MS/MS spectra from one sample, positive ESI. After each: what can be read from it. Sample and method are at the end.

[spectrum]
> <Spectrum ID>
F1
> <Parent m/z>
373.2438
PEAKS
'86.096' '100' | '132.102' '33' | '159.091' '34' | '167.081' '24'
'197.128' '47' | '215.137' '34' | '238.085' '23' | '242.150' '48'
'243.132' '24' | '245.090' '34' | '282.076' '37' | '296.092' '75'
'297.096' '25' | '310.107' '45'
Tentative composition C17H33N4O5+. Retention time: 2.5 min.

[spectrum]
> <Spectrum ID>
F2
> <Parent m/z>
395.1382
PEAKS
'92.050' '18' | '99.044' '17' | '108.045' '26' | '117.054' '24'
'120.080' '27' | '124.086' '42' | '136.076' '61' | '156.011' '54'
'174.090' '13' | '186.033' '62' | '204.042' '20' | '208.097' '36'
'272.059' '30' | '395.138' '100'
Tentative composition C17H23N4O5S+. Retention time: 2.5 min.

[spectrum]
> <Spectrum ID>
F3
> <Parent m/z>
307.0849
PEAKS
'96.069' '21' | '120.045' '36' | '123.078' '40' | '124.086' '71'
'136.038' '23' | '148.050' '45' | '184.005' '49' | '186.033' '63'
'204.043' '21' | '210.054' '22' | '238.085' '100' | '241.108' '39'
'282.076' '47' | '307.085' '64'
Tentatively Cc1cc(C)nc(NS(=O)(=O)c2ccc(NC=O)cc2)n1 (C13H14N4O3S, [M+H]+). Likely class: Benzene and substituted derivatives. Retention time: 2.5 min.
Candidates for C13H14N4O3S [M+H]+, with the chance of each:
  Cc1cc(C)nc(NS(=O)(=O)c2ccc(NC=O)cc2)n1 56%
  formylsulfamethin, Cc1cc(NS(=O)(=O)c2ccc(NC=O)cc2)nc(C)n1 3%
  other 41%

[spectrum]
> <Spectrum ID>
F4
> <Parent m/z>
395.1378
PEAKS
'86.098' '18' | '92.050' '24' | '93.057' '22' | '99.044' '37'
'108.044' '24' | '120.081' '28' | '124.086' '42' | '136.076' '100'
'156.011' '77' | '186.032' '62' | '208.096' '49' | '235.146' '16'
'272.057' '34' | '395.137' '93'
Tentative composition C17H23N4O5S+. Retention time: 2.6 min.

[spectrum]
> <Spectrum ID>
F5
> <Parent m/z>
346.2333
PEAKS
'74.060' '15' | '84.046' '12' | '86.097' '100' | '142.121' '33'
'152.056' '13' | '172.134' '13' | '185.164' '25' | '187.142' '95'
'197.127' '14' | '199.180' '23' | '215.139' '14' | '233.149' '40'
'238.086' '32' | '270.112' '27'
[M+H]+ of C16H31N3O5; a weak lead is Thr-Leu-Ile, CCC(C)C(NC(=O)C(CC(C)C)NC(=O)C(N)C(C)O)C(=O)O or something close to it. Retention time: 2.6 min.

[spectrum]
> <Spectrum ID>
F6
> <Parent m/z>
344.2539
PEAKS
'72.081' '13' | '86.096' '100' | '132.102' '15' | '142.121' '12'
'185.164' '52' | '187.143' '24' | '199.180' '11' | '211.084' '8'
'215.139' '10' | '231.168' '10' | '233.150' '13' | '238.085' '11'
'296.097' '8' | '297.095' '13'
[M+H]+ of C17H33N3O4; a weak lead is Val-Ile-Ile, CCC(C)C(NC(=O)C(NC(=O)C(N)C(C)C)C(C)CC)C(=O)O or something close to it. Retention time: 2.6 min.

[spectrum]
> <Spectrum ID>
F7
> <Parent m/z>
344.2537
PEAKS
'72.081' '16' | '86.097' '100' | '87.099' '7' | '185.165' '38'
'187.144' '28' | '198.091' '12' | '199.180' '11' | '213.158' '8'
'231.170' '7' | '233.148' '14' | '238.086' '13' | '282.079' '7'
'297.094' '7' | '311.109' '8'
[M+H]+ of C17H33N3O4; a weak lead is Val-Ile-Ile, CCC(C)C(NC(=O)C(NC(=O)C(N)C(C)C)C(C)CC)C(=O)O or something close to it. Retention time: 2.6 min.

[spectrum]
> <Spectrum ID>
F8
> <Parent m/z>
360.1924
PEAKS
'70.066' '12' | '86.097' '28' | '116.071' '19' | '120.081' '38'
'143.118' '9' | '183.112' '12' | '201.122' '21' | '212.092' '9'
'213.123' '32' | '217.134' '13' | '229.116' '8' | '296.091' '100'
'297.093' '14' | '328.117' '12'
Ion formula C19H26N3O4+; adduct and structure open. Likely class: Polypeptides. Retention time: 2.6 min.

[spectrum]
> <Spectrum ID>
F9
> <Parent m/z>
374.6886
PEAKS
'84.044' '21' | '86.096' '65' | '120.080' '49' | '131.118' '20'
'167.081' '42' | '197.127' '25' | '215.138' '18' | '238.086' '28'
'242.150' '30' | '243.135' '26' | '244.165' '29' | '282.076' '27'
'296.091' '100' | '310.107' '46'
By mass alone: 120.080 C8H10N+, 86.096 C5H12N+, 84.044 C4H6NO+. Retention time: 2.7 min.

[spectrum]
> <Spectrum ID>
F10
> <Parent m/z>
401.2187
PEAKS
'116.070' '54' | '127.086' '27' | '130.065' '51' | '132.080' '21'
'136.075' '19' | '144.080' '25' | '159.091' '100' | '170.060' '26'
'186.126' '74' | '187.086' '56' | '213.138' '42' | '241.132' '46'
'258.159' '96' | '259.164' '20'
Likely CC(C)C(NC(=O)C(N)Cc1c[nH]c2ccccc12)C(=O)N1CCCC1C(=O)O or a close isomer (C21H28N4O4, [M+H]+). Likely class: Carboxylic acids and derivatives. Retention time: 2.7 min.
Candidates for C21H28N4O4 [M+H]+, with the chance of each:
  CC(C)C(NC(=O)C(N)Cc1c[nH]c2ccccc12)C(=O)N1CCCC1C(=O)O 73%
  other 27%

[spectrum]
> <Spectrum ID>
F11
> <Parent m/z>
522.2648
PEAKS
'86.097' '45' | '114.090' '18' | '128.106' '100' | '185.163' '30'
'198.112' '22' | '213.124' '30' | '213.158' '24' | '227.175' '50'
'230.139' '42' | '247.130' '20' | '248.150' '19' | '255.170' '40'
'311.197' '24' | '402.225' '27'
Likely formula C22H39N3O11 ([M+H]+, ion C22H40N3O11+). Retention time: 2.7 min.

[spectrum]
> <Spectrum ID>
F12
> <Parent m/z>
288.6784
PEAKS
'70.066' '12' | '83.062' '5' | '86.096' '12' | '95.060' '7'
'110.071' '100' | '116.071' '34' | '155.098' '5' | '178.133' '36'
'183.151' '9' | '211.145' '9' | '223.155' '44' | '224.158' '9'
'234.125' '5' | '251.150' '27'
By mass alone: 86.096 C5H12N+, 70.066 C4H8N+. Retention time: 2.7 min.

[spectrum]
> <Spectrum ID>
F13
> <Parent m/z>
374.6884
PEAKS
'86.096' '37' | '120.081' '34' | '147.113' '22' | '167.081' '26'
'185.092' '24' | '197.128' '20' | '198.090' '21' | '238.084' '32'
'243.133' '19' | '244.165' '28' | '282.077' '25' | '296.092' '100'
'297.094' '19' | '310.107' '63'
By mass alone: 120.081 C8H10N+, 86.096 C5H12N+. Retention time: 2.7 min.

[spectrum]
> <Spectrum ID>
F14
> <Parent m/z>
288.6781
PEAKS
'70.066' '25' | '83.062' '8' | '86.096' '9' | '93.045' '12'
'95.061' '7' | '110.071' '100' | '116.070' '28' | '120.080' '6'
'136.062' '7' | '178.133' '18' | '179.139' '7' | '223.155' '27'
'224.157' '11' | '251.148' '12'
By mass alone: 86.096 C5H12N+. Retention time: 2.7 min.

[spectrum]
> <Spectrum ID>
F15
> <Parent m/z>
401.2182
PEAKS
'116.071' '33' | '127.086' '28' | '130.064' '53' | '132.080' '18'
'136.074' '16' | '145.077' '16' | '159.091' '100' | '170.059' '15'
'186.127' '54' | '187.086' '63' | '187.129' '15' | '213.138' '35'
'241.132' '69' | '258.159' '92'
Likely CC(C)C(NC(=O)C(N)Cc1c[nH]c2ccccc12)C(=O)N1CCCC1C(=O)O or a close isomer (C21H28N4O4, [M+H]+). Likely class: Carboxylic acids and derivatives. Retention time: 2.7 min.
Candidates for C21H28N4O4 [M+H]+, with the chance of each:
  CC(C)C(NC(=O)C(N)Cc1c[nH]c2ccccc12)C(=O)N1CCCC1C(=O)O 73%
  other 27%

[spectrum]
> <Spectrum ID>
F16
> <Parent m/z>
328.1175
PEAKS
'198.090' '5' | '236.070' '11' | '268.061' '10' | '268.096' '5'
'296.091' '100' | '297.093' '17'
Losses from the precursor: CH4O to 296.091. Tentative composition C18H18NO5+. A better scan would help confirm this. Retention time: 2.7 min.

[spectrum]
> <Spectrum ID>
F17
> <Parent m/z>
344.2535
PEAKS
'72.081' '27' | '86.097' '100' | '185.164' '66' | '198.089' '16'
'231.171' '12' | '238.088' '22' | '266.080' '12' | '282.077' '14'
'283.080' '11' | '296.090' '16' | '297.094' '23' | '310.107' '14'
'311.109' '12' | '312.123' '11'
[M+H]+ of C17H33N3O4; a weak lead is Val-Ile-Ile, CCC(C)C(NC(=O)C(NC(=O)C(N)C(C)C)C(C)CC)C(=O)O or something close to it. Retention time: 2.8 min.

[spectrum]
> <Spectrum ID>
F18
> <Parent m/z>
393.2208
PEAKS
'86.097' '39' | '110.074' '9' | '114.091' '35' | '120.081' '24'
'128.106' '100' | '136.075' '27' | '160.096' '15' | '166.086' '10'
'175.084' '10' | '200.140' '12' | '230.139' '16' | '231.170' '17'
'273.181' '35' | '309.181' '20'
Losses from the precursor: C6H10O5 to 231.170. Tentative composition C17H33N2O8+. Retention time: 2.8 min.

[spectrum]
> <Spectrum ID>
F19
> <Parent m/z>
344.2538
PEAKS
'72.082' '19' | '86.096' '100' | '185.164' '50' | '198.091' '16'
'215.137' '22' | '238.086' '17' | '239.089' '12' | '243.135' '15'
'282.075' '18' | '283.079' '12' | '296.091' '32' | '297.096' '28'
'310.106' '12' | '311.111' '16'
Tentative composition C17H34N3O4+. A better scan would help confirm this. Retention time: 2.8 min.

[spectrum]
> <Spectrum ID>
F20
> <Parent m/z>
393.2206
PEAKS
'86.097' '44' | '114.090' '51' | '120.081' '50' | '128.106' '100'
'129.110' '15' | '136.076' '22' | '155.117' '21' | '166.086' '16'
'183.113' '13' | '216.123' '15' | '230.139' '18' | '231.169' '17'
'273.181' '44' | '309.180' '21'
Losses from the precursor: C6H10O5 to 231.169. Likely formula C17H32N2O8 ([M+H]+, ion C17H33N2O8+). A better scan would help confirm this. Retention time: 2.8 min.

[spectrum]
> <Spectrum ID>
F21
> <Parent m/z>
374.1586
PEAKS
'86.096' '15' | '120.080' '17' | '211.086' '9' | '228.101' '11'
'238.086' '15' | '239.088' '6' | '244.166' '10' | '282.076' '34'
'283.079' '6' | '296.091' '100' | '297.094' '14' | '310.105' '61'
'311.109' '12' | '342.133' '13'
Losses from the precursor: CH4O to 342.133, C6H10O4 to 228.101. Tentative composition C20H24NO6+. A better scan would help confirm this. Retention time: 2.8 min.
Candidates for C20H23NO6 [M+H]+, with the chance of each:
  COCOc1c(OC)ccc2[nH]c(-c3cc(OC)c(OC)c(OC)c3)cc12 11%
  COCOc1c(OC)ccc2cc(-c3cc(OC)c(OC)c(OC)c3)[nH]c12 7%
  COC(=O)C1=C(C)N(C)C(C)=C(C(=O)OC)C1c1ccc(C(=O)OC)cc1 5%
  other 77%

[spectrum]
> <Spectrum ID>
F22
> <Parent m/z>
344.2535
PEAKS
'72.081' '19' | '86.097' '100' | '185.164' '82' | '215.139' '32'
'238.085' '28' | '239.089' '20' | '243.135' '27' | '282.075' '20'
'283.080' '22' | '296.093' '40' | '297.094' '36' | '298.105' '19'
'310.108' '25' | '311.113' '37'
Tentative composition C17H34N3O4+. Retention time: 2.8 min.

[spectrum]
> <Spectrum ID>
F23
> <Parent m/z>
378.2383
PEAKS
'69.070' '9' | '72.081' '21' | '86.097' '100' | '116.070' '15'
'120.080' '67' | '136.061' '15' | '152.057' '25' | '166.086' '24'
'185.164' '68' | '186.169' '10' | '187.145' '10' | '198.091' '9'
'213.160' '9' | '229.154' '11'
[M+H]+ of C20H31N3O4; a weak lead is Leu-Val-Phe, CC(C)CC(N)C(=O)NC(C(=O)NC(Cc1ccccc1)C(=O)O)C(C)C or something close to it. Retention time: 2.8 min.

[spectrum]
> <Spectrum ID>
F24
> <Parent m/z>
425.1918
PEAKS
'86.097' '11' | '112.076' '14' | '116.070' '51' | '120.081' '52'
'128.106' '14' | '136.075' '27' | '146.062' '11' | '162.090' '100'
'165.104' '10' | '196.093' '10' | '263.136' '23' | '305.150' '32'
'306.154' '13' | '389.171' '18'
Losses from the precursor: 2 H2O to 389.171. Likely formula C20H28N2O8 ([M+H]+, ion C20H29N2O8+). Likely class: Carboxylic acids and derivatives. Retention time: 2.8 min.

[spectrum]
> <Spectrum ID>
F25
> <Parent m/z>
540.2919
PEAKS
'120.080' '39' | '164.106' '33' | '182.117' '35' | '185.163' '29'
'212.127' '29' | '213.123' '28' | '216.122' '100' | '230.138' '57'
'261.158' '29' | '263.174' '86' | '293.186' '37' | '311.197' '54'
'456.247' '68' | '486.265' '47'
By mass alone: 120.080 C8H10N+. Retention time: 2.8 min.

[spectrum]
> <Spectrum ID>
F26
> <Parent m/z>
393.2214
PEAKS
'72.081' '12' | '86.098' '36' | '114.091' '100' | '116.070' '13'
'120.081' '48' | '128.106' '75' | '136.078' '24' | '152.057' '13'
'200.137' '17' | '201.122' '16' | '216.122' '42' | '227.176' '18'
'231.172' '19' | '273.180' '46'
Likely formula C17H32N2O8 ([M+H]+, ion C17H33N2O8+). A better scan would help confirm this. Retention time: 2.9 min.

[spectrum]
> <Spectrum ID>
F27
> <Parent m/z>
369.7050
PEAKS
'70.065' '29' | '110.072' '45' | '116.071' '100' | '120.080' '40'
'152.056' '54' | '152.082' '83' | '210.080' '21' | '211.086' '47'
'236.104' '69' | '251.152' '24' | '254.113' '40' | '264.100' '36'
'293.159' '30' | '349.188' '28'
By mass alone: 120.080 C8H10N+, 116.071 C5H10NO2+, 70.065 C4H8N+. Retention time: 2.9 min.

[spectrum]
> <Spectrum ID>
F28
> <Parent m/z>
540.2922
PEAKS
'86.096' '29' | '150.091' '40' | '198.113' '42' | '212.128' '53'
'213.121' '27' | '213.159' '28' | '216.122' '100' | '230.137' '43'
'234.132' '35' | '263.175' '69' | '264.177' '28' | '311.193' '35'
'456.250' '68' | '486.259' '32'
Losses from the precursor: 3 H2O to 486.259. By mass alone: 86.096 C5H12N+. Retention time: 2.9 min.

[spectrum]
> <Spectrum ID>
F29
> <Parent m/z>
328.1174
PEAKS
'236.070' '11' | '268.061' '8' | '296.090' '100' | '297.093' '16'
Losses from the precursor: CH4O to 296.090. Tentative composition C18H18NO5+. A better scan would help confirm this. Retention time: 2.9 min.

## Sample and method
Organism or sample type: Pseudomonas aeruginosa
Instrument: impact
Time: 72 h
Setting: static 24-well plate, 37 C
Strain: PAO1
Porcine gastric mucin % w/v: 0.5
Medium: Soothill artificial sputum medium
Data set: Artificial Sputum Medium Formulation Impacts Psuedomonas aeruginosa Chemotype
Keywords: artificial sputum medium, ASM, Biofilm
